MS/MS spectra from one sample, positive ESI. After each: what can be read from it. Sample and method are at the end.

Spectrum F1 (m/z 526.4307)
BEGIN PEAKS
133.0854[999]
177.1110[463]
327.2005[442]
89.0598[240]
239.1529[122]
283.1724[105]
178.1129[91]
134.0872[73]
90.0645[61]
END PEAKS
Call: Ion C27H60NO8+, likely [M+NH4]+ of C27H56O8; structure open. A better scan would help confirm this. tR 7.8 min.
Structure candidates for C27H56O8 [M+NH4]+, most likely first: CCCCCCCCCCCCCOCCOCCOCCOCCOCCOCCOCCO, p=0.13 | CCCCCCCCCCCC(C)OCCOCCOCCOCCOCCOCCOCCO (in silico), p=0.04 | none of these, p=0.83

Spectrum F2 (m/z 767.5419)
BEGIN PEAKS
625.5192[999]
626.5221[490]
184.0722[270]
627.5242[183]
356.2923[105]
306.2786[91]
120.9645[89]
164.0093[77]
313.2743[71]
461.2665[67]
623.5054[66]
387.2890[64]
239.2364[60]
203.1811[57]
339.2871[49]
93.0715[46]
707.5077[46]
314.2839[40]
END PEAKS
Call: The ion is C43H77NO8P+. Class: Glycerophospholipids. What was isolated is the M+1 isotope of that ion. tR 8.0 min.

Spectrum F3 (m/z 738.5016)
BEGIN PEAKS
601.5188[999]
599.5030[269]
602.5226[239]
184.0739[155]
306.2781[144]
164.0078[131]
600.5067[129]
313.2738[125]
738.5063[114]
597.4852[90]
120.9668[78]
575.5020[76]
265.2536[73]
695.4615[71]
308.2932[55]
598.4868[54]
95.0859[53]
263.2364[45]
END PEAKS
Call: Best ion formula, uncertain: C39H74NNaO8P+. Class: Glycerophospholipids. tR 8.5 min.

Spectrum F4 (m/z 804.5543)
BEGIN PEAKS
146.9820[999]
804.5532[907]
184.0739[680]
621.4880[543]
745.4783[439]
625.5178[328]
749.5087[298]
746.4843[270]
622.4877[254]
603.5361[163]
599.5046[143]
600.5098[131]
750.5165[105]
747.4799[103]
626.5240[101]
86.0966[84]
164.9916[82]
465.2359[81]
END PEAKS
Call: Mass differences fit C3H9N to 745.4783. Tentatively the lipid PC 36:4 (C44H80NO8P, [M+Na]+). tR 8.6 min.

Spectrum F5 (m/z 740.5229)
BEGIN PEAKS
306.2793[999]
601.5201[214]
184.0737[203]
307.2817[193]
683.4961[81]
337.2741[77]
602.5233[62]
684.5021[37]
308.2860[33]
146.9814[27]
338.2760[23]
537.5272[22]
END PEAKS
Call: [M+H]+ of C41H74NO8P; a weak lead is LNAPE 18:2/N-18:2, CCCCCC=CCC=CCCCCCCCC(=O)NCCOP(=O)(O)OCC(O)COC(=O)CCCCCCCC=CCC=CCCCCC or something close to it. Class: Glycerophospholipids. tR 9.3 min.
Structure candidates for C41H74NO8P [M+H]+, most likely first: LNAPE 18:2/N-18:2, CCCCCC=CCC=CCCCCCCCC(=O)NCCOP(=O)(O)OCC(O)COC(=O)CCCCCCCC=CCC=CCCCCC, p=0.59 | none of these, p=0.41

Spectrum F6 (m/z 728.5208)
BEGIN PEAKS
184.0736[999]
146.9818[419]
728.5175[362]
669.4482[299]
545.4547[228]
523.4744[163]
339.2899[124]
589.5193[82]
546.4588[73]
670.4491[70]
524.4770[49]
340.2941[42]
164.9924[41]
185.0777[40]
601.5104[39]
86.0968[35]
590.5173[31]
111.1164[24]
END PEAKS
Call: Best ion formula, uncertain: C38H76NNaO8P+. Class: Glycerophospholipids. tR 9.5 min.

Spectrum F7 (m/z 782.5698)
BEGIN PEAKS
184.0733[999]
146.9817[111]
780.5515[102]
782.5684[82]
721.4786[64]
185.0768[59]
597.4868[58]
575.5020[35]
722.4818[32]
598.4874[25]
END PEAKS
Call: Best ion formula, uncertain: C44H81NO8P+. Class: Glycerophospholipids. tR 9.6 min.

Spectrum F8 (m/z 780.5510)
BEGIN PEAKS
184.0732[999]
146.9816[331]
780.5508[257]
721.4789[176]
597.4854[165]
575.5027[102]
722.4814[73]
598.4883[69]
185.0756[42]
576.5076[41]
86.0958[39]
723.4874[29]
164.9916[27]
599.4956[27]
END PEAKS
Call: Assigned ions: 721.4789 C39H71NaO8P+, 146.9816 C2H5NaO4P+. Best ion formula, uncertain: C42H80NNaO8P+. Class: Glycerophospholipids. tR 9.6 min.

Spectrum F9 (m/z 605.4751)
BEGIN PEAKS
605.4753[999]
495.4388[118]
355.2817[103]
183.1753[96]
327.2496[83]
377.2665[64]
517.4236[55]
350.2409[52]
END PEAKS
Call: Best ion formula, uncertain: C35H66NaO6+. tR 9.9 min.

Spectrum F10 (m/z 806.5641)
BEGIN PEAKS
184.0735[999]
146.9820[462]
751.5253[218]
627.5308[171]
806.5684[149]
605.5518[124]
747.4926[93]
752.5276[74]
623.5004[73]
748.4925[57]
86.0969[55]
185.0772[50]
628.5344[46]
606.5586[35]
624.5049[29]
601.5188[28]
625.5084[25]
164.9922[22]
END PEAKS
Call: Best ion formula, uncertain: C44H82NNaO8P+. A better scan would help confirm this. tR 10.0 min.

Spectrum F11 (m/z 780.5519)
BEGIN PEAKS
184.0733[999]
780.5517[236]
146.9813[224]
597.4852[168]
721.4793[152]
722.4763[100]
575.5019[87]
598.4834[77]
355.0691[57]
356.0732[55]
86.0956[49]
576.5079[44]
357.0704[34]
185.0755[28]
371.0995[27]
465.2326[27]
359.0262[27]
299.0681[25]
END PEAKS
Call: Mass differences fit C3H9N to 721.4793. Main product ions: 721.4793 C39H71NaO8P+, 146.9813 C2H5NaO4P+, 86.0956 C5H12N+. Best ion formula, uncertain: C42H80NNaO8P+. Class: Glycerophospholipids. tR 10.2 min.

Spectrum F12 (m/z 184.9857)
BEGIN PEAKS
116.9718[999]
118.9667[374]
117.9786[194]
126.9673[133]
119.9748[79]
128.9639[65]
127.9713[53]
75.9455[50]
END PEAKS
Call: Reads as inorganic or metal-containing ion. tR 10.6 min.

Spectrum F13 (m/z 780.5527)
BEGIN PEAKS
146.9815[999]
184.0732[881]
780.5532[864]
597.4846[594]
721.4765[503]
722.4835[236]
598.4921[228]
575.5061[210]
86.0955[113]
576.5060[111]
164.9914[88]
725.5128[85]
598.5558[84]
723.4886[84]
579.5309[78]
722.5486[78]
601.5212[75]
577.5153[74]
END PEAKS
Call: Mass differences fit C3H9N to 721.4765. Peaks explained: 721.4765 C39H71NaO8P+, 146.9815 C2H5NaO4P+. Ion C42H80NNaO8P+, likely [M+Na]+ of C42H80NO8P; structure open. Class: Glycerophospholipids. tR 12.2 min.

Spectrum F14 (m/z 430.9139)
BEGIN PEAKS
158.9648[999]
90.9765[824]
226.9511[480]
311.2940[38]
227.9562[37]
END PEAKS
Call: Reads as salt cluster ion (C6H6O12Na7+). tR 12.2 min.

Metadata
Source given for the study: food metagenome
Mass spectrometer: maXis
Preparation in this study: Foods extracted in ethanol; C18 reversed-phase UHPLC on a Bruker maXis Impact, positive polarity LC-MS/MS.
Sample: extract: ethanol; dose: 10x dilution; method: C18 RP-UHPLC, positive mode, maXis Impact; material: food
Study: FOOD Project - Plate 1
Repository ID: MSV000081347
